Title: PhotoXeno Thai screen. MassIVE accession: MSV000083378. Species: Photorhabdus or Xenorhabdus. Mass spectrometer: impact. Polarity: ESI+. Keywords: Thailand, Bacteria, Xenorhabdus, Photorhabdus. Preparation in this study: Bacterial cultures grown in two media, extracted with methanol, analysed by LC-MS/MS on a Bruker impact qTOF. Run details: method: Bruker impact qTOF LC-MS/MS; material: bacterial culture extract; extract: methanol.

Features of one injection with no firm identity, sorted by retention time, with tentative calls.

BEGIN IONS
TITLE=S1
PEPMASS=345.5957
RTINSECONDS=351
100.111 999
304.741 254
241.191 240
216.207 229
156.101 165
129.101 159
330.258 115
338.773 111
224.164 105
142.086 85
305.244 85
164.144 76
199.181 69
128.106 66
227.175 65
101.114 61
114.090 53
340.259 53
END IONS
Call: Small ions: 100.111 C6H14N+.

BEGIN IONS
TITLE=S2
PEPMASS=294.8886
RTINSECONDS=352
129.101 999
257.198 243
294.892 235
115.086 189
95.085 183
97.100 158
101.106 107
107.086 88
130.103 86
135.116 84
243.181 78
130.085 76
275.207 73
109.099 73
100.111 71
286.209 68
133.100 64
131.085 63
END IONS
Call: No annotation.

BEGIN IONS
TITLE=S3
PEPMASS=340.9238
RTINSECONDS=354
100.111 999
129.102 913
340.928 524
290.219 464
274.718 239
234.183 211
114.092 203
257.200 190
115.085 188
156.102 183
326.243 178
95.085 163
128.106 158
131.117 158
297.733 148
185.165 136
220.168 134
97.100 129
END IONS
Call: Small ions: 115.085 C5H11N2O+, 100.111 C6H14N+, 97.100 C7H13+.

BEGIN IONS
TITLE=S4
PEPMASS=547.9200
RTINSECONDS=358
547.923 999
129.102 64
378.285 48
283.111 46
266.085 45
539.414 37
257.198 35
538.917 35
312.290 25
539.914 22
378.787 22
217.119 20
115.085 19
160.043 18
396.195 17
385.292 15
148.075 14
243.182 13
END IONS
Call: Small ions: 115.085 C5H11N2O+.

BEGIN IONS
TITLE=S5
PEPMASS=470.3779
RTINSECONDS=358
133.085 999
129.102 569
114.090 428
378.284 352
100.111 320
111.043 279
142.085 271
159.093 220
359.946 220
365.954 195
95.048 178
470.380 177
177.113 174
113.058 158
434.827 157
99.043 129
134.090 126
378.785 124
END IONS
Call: Small ions: 100.111 C6H14N+.

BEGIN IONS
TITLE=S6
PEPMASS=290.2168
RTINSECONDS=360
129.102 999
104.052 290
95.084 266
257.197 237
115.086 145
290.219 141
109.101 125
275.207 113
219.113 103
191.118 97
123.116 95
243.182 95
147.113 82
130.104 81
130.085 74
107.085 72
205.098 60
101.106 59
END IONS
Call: Small ions: 115.086 C5H11N2O+, 109.101 C8H13+, 101.106 C5H13N2+.

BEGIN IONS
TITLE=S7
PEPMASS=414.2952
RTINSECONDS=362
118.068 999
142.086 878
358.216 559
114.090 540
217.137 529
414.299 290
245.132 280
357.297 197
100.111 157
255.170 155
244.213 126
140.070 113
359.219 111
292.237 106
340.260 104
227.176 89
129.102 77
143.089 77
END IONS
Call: Small ions: 100.111 C6H14N+.

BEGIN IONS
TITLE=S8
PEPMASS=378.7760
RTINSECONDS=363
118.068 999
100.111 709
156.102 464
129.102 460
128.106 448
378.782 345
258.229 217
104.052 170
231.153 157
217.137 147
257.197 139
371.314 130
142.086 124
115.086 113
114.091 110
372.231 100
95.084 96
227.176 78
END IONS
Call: Small ions: 115.086 C5H11N2O+, 100.111 C6H14N+.

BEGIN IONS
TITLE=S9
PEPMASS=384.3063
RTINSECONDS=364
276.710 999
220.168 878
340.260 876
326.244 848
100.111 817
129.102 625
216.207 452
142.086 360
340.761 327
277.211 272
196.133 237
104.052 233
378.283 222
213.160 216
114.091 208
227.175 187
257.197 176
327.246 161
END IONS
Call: Small ions: 100.111 C6H14N+.

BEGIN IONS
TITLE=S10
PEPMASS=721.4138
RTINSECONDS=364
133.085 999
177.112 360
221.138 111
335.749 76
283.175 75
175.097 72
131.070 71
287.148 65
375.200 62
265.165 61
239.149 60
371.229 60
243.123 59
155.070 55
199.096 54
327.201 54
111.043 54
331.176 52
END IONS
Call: Tentative formulas, best first: C39H61O12+ 0.10.

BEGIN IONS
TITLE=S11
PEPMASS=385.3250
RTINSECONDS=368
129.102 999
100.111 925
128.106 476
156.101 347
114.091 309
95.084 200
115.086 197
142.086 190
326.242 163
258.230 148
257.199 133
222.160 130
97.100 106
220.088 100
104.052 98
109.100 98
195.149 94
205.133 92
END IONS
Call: Small ions: 115.086 C5H11N2O+, 100.111 C6H14N+, 97.100 C7H13+.

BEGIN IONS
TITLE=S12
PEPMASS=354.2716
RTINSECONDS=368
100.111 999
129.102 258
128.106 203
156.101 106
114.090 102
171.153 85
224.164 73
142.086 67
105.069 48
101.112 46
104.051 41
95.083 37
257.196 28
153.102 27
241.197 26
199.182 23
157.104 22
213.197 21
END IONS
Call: Small ions: 100.111 C6H14N+. Tentative formulas, best first: C19H36N3O3+ 0.19.

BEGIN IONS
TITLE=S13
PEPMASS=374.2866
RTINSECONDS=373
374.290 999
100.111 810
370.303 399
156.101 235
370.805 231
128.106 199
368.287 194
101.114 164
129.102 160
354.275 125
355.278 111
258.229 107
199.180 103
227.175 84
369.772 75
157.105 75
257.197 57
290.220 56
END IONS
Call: Small ions: 100.111 C6H14N+.

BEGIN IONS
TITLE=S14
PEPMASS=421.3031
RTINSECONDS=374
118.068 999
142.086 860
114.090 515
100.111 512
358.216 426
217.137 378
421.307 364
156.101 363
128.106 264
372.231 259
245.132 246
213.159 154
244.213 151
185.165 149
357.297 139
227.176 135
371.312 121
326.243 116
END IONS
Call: Small ions: 100.111 C6H14N+.

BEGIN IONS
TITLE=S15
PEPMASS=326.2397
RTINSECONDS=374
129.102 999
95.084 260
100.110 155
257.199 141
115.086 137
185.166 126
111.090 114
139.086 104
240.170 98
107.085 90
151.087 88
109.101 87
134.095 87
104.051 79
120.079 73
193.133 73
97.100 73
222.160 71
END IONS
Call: Small ions: 115.086 C5H11N2O+, 100.110 C6H14N+, 97.100 C7H13+. Tentative formulas, best first: C17H32N3O3+ 0.11.

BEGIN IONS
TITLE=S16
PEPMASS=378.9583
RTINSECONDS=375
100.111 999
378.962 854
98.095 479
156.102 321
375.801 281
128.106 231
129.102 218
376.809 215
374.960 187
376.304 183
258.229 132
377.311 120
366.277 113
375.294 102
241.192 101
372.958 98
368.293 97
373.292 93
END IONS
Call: Small ions: 100.111 C6H14N+, 98.095 C6H12N+.

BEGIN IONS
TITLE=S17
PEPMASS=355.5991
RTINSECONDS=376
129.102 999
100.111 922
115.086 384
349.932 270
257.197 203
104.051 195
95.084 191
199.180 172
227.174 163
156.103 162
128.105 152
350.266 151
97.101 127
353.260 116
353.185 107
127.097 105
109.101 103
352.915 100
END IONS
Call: Small ions: 115.086 C5H11N2O+, 109.101 C8H13+, 100.111 C6H14N+, 97.101 C7H13+.

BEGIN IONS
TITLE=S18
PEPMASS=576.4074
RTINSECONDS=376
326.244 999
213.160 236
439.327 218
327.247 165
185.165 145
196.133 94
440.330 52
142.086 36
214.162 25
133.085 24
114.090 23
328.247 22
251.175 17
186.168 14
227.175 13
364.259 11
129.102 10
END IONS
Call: Ion C31H54N5O5+, likely [M+H]+ of C31H53N5O5; structure open. Class: Carboxylic acids and derivatives. Confidence 0.79.
Peaks:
- 185.165: C10H21N2O+
- 196.133: C11H18NO2+
- 213.160: C11H21N2O2+
Ranked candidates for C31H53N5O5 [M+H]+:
- CNC(C(=O)NC(C(=O)N(C)C(C(=O)N(C)C(C(=O)NCCc1ccc(O)cc1)C(C)C)C(C)C)C(C)C)C(C)C (0.22)
- CNC(C(=O)NC(C(=O)N(C)C(C(=O)N(C)C(C(=O)NCCc1ccccc1O)C(C)C)C(C)C)C(C)C)C(C)C (in silico) (0.06)
- not listed (0.72)

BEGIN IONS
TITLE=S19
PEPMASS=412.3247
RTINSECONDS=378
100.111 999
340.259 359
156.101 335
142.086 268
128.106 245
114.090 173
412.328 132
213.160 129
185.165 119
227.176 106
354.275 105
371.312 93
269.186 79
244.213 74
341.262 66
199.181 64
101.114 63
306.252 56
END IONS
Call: Small ions: 100.111 C6H14N+.

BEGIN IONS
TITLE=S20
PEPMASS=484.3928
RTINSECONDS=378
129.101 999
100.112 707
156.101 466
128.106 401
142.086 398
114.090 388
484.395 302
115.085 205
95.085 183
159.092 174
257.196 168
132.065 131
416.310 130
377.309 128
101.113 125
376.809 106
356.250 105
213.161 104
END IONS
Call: Small ions: 115.085 C5H11N2O+, 100.112 C6H14N+.

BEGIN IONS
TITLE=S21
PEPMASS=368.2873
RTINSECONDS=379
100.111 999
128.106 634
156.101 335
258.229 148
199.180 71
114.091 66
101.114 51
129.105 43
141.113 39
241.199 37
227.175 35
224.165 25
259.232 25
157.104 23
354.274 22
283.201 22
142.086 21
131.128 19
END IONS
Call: Small ions: 100.111 C6H14N+. Tentative formulas, best first: C20H38N3O3+ 0.24.

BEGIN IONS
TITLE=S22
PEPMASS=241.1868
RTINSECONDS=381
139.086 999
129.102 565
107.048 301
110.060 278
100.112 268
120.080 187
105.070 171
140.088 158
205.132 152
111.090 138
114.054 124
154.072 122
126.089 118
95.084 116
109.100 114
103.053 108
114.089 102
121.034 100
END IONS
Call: Small ions: 100.112 C6H14N+. Tentative formulas, best first: C13H25N2O2+ 0.18.

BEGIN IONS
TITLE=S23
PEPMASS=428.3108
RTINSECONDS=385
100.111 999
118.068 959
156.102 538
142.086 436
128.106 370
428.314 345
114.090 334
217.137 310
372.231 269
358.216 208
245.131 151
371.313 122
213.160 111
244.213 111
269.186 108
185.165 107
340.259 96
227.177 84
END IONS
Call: Small ions: 100.111 C6H14N+.

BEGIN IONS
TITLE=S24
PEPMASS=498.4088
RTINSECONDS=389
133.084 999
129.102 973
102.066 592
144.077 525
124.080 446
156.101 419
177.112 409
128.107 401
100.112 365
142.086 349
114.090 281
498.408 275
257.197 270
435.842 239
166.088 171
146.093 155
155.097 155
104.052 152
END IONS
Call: Small ions: 100.112 C6H14N+.

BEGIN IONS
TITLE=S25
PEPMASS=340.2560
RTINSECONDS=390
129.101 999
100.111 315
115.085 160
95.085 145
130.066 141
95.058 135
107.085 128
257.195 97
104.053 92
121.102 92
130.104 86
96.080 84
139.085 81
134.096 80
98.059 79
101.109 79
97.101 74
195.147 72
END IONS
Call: Small ions: 121.102 C9H13+, 115.085 C5H11N2O+, 107.085 C8H11+, 101.109 C5H13N2+, 100.111 C6H14N+, 97.101 C7H13+. Tentative formulas, best first: C18H34N3O3+ 0.28.
